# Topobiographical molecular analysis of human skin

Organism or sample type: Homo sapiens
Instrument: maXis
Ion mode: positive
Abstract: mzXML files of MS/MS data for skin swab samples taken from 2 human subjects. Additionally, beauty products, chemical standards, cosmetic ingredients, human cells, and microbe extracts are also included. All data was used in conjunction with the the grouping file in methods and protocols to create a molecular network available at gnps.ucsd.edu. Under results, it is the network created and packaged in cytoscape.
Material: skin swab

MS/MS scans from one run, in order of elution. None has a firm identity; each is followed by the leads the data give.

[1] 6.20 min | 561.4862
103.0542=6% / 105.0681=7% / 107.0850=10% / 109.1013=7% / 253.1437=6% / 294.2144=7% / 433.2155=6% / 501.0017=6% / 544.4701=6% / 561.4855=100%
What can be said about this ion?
Ion formula probably C36H65O4+. This ion alone may not settle the call.

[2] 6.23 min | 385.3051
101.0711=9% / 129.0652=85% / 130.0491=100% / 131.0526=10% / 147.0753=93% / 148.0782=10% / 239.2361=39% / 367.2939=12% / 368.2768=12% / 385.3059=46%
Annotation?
[M+H]+ of C21H40N2O4; probably Gln-C16:0, CCCCCCCCCCCCCCCC(=O)NC(CCC(N)=O)C(=O)O or a near isomer. (p = 0.79).
Fragment ions: 101.0711: C4H9N2O+ | 129.0652: C5H9N2O2+ | 130.0491: C5H8NO3+ | 147.0753: C5H11N2O3+ | 239.2361: C16H31O+ | 367.2939: C21H39N2O3+ (loss of H2O) | 368.2768: C21H38NO4+ (loss of NH3) | 385.3059: C21H41N2O4+ precursor
Chance of each structure for C21H40N2O4 [M+H]+: Gln-C16:0, CCCCCCCCCCCCCCCC(=O)NC(CCC(N)=O)C(=O)O 0.32 | [(2S)-2,5-diamino-5-oxopentanoyl] hexadecanoate, CCCCCCCCCCCCCCCC(=O)OC(=O)C(N)CCC(N)=O 0.08 | 2-amino-5-(hexadecanoylamino)-5-oxopentanoic acid, CCCCCCCCCCCCCCCC(=O)NC(=O)CCC(N)C(=O)O 0.03 | something else 0.57

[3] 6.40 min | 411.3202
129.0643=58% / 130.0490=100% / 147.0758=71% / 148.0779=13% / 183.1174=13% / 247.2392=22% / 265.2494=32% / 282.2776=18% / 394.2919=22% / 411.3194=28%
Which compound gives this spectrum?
Likely formula C23H42N2O4 ([M+H]+, ion C23H43N2O4+). Likely class: Carboxylic acids and derivatives. (p = 0.83).
Fragment ions: 129.0643: C5H9N2O2+ | 130.0490: C5H8NO3+ | 147.0758: C5H11N2O3+ | 183.1174: C14H15+ | 265.2494: C18H33O+ | 282.2776: C18H36NO+ | 394.2919: C23H40NO4+ (loss of NH3) | 411.3194: C23H43N2O4+ precursor
